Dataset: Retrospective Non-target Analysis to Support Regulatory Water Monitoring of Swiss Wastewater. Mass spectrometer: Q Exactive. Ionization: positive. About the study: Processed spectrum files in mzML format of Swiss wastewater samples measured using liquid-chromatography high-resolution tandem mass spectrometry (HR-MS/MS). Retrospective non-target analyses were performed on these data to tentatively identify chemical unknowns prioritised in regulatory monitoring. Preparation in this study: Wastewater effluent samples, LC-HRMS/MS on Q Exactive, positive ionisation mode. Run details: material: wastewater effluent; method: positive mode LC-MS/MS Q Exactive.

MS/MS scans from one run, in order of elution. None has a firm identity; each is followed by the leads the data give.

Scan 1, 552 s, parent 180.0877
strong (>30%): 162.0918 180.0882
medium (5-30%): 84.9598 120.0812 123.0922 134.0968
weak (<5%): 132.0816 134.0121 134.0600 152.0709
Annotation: Fragments with one fitting formula: 152.0709 C8H10NO2+. No confident formula. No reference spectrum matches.

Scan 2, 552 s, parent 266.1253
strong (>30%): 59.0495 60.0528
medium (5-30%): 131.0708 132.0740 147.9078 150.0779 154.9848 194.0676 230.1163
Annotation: Fragments with one fitting formula: 150.0779 C6H8N5+, 131.0708 C6H11O3+, 59.0495 C3H7O+. No confident formula. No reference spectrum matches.

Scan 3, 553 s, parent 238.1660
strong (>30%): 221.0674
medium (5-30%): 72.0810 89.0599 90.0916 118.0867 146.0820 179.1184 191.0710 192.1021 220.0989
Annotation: Ion formula C10H24NO5+; adduct and structure open. A better scan would help confirm this. Much of the strong signal is not assigned to this ion.
